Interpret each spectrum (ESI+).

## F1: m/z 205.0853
55.9350 65
57.0705 106 C4H9+ (C8H4O3 lost)
73.9454 61
87.0444 179 C4H7O2+ (C8H6O lost)
96.9610 75
105.9350 58
113.9638 83
114.9714 59
118.9428 23
120.9794 46
128.9505 102
132.9584 20
135.9450 103
141.9583 78
145.9294 93
149.0230 999 C8H5O3+ (C4H8 lost)
150.0269 51
163.9398 475
181.9503 92
Call: Tentatively Monobutyl phthalate, CCCCOC(=O)c1ccccc1C(=O)O or a related isomer (C12H14O4, [M+H-H2O]+). Eluted at 24 s.
Chance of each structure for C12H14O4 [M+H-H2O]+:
Monobutyl phthalate, CCCCOC(=O)c1ccccc1C(=O)O: 0.30
none of these: 0.70

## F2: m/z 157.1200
55.0548 138 C4H7+ (C5H10O2 lost)
67.0546 55 C5H7+ (C4H10O2 lost)
68.9976 102
69.0704 554 C5H9+ (C4H8O2 lost)
70.9421 109
74.9380 106
78.9973 61
79.0545 115 C6H7+ (C3H10O2 lost)
81.0703 249 C6H9+ (C3H8O2 lost)
83.0494 121 C5H7O+ (C4H10O lost)
93.0700 398 C7H9+ (C2H8O2 lost)
95.0858 274 C7H11+ (C2H6O2 lost)
97.0078 47
97.0650 407 C6H9O+ (C3H8O lost)
97.1013 164 C7H13+ (C2H4O2 lost)
102.0913 196
106.9919 269
111.0804 210 C7H11O+ (C2H6O lost)
111.1168 174 C8H15+ (CH2O2 lost)
111.9683 999
115.9638 308
121.1010 292 C9H13+ (2 H2O lost)
125.0030 87
129.9785 115
139.0746 243
139.1112 309 C9H15O+ (H2O lost)
139.9630 60
157.1219 116 C9H17O2+ (precursor)
Call: The ion is C9H17O2+. Eluted at 24 s.

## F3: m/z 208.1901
57.0707 34
59.0499 320 C3H7O+ (C7H19NO2 lost)
69.0704 27
73.0653 999 C4H9O+ (C6H17NO2 lost)
74.0688 123
74.0971 40
81.0702 29
84.9601 43
89.0602 120 C4H9O2+ (C6H17NO lost)
90.9482 29
101.0602 32
114.0915 33
117.0911 35
131.9506 35
135.1019 96 C6H15O3+ (C4H11N lost)
135.1162 29
141.9585 56
144.9580 35
149.0231 308
157.0487 28
161.9610 31
162.9894 27
163.0761 28
163.1332 52 C8H19O3+ (C2H7N lost)
166.9556 100
177.0540 186
199.1689 112
205.0858 119
Call: Ion C10H26NO3+, likely [M+NH4]+ of C10H22O3; structure open. Class: Organooxygen compounds. Eluted at 26 s.

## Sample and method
Organisms in the study include: Bacteria, Fungi
MS platform: Q Exactive Plus
Study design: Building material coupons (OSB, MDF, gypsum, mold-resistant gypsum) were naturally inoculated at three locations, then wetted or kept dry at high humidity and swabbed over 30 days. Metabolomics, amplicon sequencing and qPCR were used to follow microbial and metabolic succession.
Material: building material coupon swab
Setting: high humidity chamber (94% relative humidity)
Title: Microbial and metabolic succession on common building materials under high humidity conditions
Keywords: metabolomics, built environment
MassIVE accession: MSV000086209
